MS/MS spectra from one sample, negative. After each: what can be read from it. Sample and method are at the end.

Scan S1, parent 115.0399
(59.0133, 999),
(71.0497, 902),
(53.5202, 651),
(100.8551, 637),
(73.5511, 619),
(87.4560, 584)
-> Ion formula probably C5H7O3-. Some main peaks are unassigned, so the spectrum may be mixed. The spectrum may be mixed. Eluted at 7.9 min. CE 35.

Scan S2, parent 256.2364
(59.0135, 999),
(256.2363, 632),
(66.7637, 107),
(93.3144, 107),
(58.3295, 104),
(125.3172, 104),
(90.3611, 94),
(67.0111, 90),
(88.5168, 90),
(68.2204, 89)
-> Ion C16H31O2-, likely [M-H]- of C16H32O2; structure open. The selected precursor is its M+1 isotope peak. (p = 0.74). Eluted at 7.9 min. CE 35.

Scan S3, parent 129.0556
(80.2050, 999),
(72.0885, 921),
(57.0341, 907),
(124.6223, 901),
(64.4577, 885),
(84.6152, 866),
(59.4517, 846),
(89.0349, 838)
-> The ion is C6H9O3-. This scan alone may not settle the call. Some main peaks are unassigned, so the spectrum may be mixed. Eluted at 7.9 min. CE 35.

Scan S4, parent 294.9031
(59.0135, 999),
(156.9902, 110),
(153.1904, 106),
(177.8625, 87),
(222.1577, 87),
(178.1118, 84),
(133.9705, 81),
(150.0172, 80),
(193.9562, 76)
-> Reads as salt cluster ion (C4H6O8ClK2-). (p = 0.97) The spectrum may be mixed. Eluted at 7.9 min. CE 35.

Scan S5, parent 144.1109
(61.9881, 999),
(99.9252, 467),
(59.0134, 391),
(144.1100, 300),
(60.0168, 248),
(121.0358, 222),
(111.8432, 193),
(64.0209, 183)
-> Ion formula probably C8H15O2-. The selected precursor is its M+1 isotope peak. Eluted at 7.9 min. CE 35.

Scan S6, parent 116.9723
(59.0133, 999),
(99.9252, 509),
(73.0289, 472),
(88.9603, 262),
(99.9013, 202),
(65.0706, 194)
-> No confident match or formula. Eluted at 7.9 min. CE 35.

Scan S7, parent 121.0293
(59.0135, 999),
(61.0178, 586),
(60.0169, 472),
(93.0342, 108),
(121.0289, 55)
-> Ion C7H5O2-, likely [M-H]- of C7H6O2; structure open. Eluted at 7.9 min. CE 35.

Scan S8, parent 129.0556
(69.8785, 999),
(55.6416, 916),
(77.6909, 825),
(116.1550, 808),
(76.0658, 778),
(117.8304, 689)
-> Ion formula probably C6H9O3-. This scan alone may not settle the call. Some main peaks are unassigned, so the spectrum may be mixed. Eluted at 8.0 min. CE 35.

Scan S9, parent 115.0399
(59.0134, 999) C2H3O2- loss of C3H4O,
(71.0498, 547) C4H7O- loss of CO2,
(58.9081, 538),
(79.8823, 494)
-> Ion formula probably C5H7O3-. (p = 0.68) The spectrum may be mixed. Eluted at 8.0 min. CE 35.

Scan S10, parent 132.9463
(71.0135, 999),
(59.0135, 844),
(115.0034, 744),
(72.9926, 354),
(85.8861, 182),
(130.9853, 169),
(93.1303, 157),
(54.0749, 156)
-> No confident match or formula. Eluted at 8.0 min. CE 35.

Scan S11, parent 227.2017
(59.0135, 999) C2H3O2-,
(227.2014, 579) precursor,
(166.9834, 163),
(145.8794, 70),
(148.9726, 69),
(132.0938, 68),
(52.0785, 66),
(106.0817, 62),
(113.0719, 61),
(55.9748, 58)
-> Ion C14H27O2-, likely [M-H]- of C14H28O2; structure open. This scan alone may not settle the call. (p = 0.89). Eluted at 8.0 min. CE 35.
Structure candidates for C14H28O2 [M-H]-, most likely first: 17% Dodecyl acetate, CCCCCCCCCCCCOC(C)=O; 83% not listed

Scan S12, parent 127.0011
(59.0135, 999) C2H3O2- loss of CHNaO2,
(51.8381, 70),
(98.5444, 69),
(94.3959, 67),
(125.2314, 65),
(64.1177, 64),
(54.7435, 62),
(92.9147, 62),
(96.9922, 61),
(59.6460, 59)
-> Ion formula probably C3H4NaO4-. This ion alone may not settle the call. (p = 0.65). Eluted at 8.0 min. CE 35.

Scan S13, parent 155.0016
(59.0135, 999) C2H3O2- loss of CH4O3S
-> Ion formula probably C3H7O5S-. The call may need more than this one scan. (p = 0.78). Eluted at 8.0 min. CE 35.
Structure candidates for C3H8O5S [M-H]-, most likely first: 45% LLQ, O=S(=O)(O)CC(O)CO; 3% 2,2-dihydroxypropane-1-sulfonic acid, CC(O)(O)CS(=O)(=O)O; 52% not listed

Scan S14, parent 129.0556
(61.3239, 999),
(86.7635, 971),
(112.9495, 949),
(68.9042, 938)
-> The ion is C6H9O3-. This scan alone may not settle the call. Some main peaks are unassigned, so the spectrum may be mixed. Eluted at 8.0 min. CE 35.

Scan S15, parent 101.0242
(59.0135, 999) C2H3O2- loss of C2H2O,
(101.0240, 257) precursor,
(75.9003, 198),
(50.6520, 186),
(94.7321, 185)
-> The ion is C4H5O3-. This scan alone may not settle the call. (p = 0.98). Eluted at 8.0 min. CE 35.

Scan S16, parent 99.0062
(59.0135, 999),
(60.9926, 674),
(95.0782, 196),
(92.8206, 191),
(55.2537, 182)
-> Reads as salt cluster ion (C2H4O3Na-). This scan alone may not settle the call. (p = 0.95) The spectrum may be mixed. Eluted at 8.0 min. CE 35.

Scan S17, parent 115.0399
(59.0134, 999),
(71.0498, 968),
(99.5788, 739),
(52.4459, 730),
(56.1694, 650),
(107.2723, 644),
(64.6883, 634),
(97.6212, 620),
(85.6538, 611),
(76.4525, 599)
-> Ion formula probably C5H7O3-. Some main peaks are unassigned, so the spectrum may be mixed. The spectrum may be mixed. Eluted at 8.0 min. CE 35.

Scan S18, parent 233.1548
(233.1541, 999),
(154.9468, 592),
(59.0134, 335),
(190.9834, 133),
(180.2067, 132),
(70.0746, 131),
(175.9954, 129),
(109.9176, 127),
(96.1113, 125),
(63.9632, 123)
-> Ion formula probably C15H21O2-. This scan alone may not settle the call. Some main peaks are unassigned, so the spectrum may be mixed. Eluted at 8.1 min. CE 35.

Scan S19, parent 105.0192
(59.0135, 999) C2H3O2- loss of CH2O2
-> Ion formula probably C3H5O4-. This scan alone may not settle the call. (p = 0.88). Eluted at 8.1 min. CE 35.

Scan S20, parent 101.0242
(59.0135, 999) C2H3O2- loss of C2H2O,
(60.0167, 164),
(50.9357, 143),
(78.0000, 134)
-> Ion formula probably C4H5O3-. This scan alone may not settle the call. (p = 0.88). Eluted at 8.1 min. CE 35.

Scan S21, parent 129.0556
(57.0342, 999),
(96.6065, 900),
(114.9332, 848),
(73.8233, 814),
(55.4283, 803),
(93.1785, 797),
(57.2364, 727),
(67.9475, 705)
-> The ion is C6H9O3-. This scan alone may not settle the call. Some main peaks are unassigned, so the spectrum may be mixed. Eluted at 8.1 min. CE 35.

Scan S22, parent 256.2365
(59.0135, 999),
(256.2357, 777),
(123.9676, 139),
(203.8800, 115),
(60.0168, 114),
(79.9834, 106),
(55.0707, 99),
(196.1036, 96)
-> Ion C16H31O2-, likely [M-H]- of C16H32O2; structure open. Likely class: Fatty Acyls. The selected precursor is its M+1 isotope peak. (p = 0.88). Eluted at 8.1 min. CE 35.

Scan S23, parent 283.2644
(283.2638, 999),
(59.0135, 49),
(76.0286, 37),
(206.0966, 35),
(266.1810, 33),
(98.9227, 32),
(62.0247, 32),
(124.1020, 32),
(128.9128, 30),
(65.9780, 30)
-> The ion is C18H35O2-. Eluted at 8.2 min. CE 35.

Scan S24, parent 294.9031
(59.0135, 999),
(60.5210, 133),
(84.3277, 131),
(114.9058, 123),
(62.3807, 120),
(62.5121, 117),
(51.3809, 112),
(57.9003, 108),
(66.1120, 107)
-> Reads as salt cluster ion (C4H6O8ClK2-). This scan alone may not settle the call. (p = 0.94). Eluted at 8.2 min. CE 35.

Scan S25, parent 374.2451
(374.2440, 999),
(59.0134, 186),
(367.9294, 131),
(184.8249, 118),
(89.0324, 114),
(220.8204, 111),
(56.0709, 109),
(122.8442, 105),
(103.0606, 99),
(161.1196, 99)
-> Ion formula probably C21H32N3O3-. This ion alone may not settle the call. Eluted at 8.2 min. CE 35.

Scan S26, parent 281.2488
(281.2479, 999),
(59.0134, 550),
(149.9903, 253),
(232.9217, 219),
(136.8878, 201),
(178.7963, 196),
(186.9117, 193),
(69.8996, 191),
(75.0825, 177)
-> The ion is C18H33O2-. This scan alone may not settle the call. Eluted at 8.2 min. CE 35.

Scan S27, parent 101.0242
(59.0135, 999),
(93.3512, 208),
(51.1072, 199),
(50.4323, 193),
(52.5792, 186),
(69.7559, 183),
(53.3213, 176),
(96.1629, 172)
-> The ion is C4H5O3-. This scan alone may not settle the call. Some main peaks are unassigned, so the spectrum may be mixed. Eluted at 8.2 min. CE 35.

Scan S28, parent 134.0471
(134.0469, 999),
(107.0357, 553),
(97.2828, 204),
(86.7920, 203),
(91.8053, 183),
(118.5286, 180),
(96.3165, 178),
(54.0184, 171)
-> The ion is C5H4N5-. This scan alone may not settle the call. Eluted at 8.2 min. CE 35.

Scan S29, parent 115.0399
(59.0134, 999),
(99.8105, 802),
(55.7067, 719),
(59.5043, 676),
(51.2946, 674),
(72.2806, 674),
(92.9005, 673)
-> The ion is C5H7O3-. This scan alone may not settle the call. Some main peaks are unassigned, so the spectrum may be mixed. The spectrum may be mixed. Eluted at 8.2 min. CE 35.

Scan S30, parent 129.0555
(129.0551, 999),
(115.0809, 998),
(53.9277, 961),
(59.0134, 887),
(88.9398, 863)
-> The ion is C6H9O3-. This scan alone may not settle the call. Some main peaks are unassigned, so the spectrum may be mixed. Eluted at 8.2 min. CE 35.

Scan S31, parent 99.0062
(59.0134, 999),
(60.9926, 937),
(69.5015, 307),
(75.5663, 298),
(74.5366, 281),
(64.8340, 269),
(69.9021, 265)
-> Reads as salt cluster ion (C2H4O3Na-). This scan alone may not settle the call. (p = 0.95) The spectrum may be mixed. Eluted at 8.2 min. CE 35.

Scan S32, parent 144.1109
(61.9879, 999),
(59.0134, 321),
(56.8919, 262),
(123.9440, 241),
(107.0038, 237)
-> Ion formula probably C8H15O2-. The selected precursor is its M+1 isotope peak. Eluted at 8.2 min. CE 35.

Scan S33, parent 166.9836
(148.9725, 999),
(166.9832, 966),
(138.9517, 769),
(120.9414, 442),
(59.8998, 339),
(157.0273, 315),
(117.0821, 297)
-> Reads as inorganic or metal-containing ion. This scan alone may not settle the call. (p = 0.78). Eluted at 8.3 min. CE 35.

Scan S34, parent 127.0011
(59.0135, 999) C2H3O2- loss of CHNaO2,
(99.4202, 107),
(89.2738, 101),
(56.0941, 98),
(95.2097, 93),
(52.1951, 93),
(64.0685, 91),
(124.3179, 88),
(67.1323, 87),
(104.8346, 85)
-> Ion formula probably C3H4NaO4-. This ion alone may not settle the call. (p = 0.73). Eluted at 8.3 min. CE 35.

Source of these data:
Organism: Vibrio cholerae
Mass spectrometer: Thermo Fusion Orbitrap
Material: bacterial cells
Strain: N16961 background
Method: hilic neg
Genotype: wild type
Sample: sample source: Bacterial origin
Project: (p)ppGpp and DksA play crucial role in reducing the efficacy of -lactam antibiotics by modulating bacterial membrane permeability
